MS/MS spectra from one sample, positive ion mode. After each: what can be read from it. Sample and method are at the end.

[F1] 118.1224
# +++ [33-100%]
58.065 [C3H8N+ loss of C3H8O],59.073
# ++ [8-33%]
44.050 [C2H6N+ loss of C4H10O],72.081 [C4H10N+ loss of C2H6O],100.113 [C6H14N+ loss of H2O]
# + [0-8%]
45.034 [C2H5O+ loss of C4H11N],74.097 [C4H12N+ loss of C2H4O],86.096 [C5H12N+ loss of CH4O]
Assignment: Likely N,N-Diethylethanolamine, CCN(CC)CCO (C6H15NO, [M+H]+). Confidence 0.80. tR 2133 s.
Possible structures for C6H15NO [M+H]+ (probability): N,N-Diethylethanolamine, CCN(CC)CCO (0.80); something else (0.20)

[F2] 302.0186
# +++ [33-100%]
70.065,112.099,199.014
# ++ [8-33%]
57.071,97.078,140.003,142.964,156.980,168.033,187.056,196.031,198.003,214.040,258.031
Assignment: Small ions: 70.065 C4H8N+, 57.071 C4H9+. Formula: undetermined. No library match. tR 2150 s.

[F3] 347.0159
# +++ [33-100%]
113.106,169.042,187.052,197.037,257.019,259.030 [C10H6F3N2O3+ loss of C2HClN2],303.027 [C11H7ClF3N4O+ loss of CO2]
# ++ [8-33%]
45.044,85.962,141.099,186.050,195.021 [C8H4FN2O3+ loss of C4H3ClF2N2],199.009,215.048 [C11H6FN3O+•]
Assignment: Tentatively O=C(O)c1cnn(-c2nc3cc(OC(F)(F)F)c(Cl)cc3[nH]2)c1 or a related isomer (C12H6ClF3N4O3, [M+H]+). A better scan would help confirm this. Confidence 0.54. tR 2143 s.
Possible structures for C12H6ClF3N4O3 [M+H]+ (probability): O=C(O)c1cnn(-c2nc3cc(OC(F)(F)F)c(Cl)cc3[nH]2)c1 (0.23); something else (0.77)

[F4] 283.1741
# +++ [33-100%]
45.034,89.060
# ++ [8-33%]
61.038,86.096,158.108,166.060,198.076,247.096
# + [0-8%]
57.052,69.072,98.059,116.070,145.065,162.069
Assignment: Small ions: 116.070 C5H10NO2+, 89.060 C4H9O2+, 86.096 C5H12N+, 45.034 C2H5O+. Formula: undetermined. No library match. tR 2138 s.

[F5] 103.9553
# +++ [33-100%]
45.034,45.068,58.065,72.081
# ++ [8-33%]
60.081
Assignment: Formula: undetermined. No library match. tR 2151 s.

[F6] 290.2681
# +++ [33-100%]
242.247 [C15H32NO+ loss of CH4O2],290.271 [C16H36NO3+ (precursor)]
# ++ [8-33%]
71.085 [C5H11+],74.060 [C3H8NO+],88.075 [C4H10NO+],101.059 [C5H9O2+ loss of C11H27NO],116.070 [C5H10NO2+ loss of C11H26O],122.079
# + [0-8%]
85.100 [C6H13+],132.063,173.127,198.217,272.258 [C16H34NO2+ loss of H2O]
Assignment: C16H36NO3+; most likely C16H35NO3 as [M+H]+. No structure assigned. Confidence 0.86. tR 2121 s.
Possible structures for C16H32O3 [M+NH4]+ (probability): hydroxyhexadecanoate, CCCCCCCCCCCCCCC(O)C(=O)O (0.13); something else (0.87)

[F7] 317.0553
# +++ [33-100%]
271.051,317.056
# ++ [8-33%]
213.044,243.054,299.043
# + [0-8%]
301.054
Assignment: Precursor loses CH2O2 to 271.051, C2H2O3 to 243.054. Ranked ion formulas (unconfirmed): C10H13N4O6S+, score 0.14. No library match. tR 2154 s.

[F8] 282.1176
# +++ [33-100%]
86.058,98.061 [C5H8NO+ loss of C5H12O7],102.055 [C4H8NO2+ loss of C6H12O6],144.065 [C6H10NO3+ loss of C4H10O5],170.081 [C8H12NO3+ loss of C2H8O5],186.076 [C8H12NO4+ loss of C2H8O4],246.095,253.992
# ++ [8-33%]
58.066 [C3H8N+],70.029 [C3H4NO+],152.071 [C8H10NO2+ loss of C2H10O6],158.076,202.071 [C8H12NO5+ loss of C2H8O3],228.084
Assignment: C10H20NO8+; most likely C10H19NO8 as [M+H]+. No structure assigned. Confidence 0.80. tR 2135 s.
Possible structures for C10H19NO8 [M+H]+ (probability): N-(3,4,5,6,7,8-hexahydroxy-1-oxooctan-2-yl)acetamide, CC(=O)NC(C=O)C(O)C(O)C(O)C(O)C(O)CO (0.31); N-(1-Deoxy-1-fructosyl)threonine, CC(O)C(NCC1(O)OC(CO)C(O)C1O)C(=O)O (0.04); something else (0.65)

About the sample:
Species: Homo sapiens
Instrument: 6545 Q-TOF LC/MS
Study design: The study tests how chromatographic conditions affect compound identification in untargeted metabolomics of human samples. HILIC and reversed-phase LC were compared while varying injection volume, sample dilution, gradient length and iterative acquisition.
Dose: 10 uL injection
Study: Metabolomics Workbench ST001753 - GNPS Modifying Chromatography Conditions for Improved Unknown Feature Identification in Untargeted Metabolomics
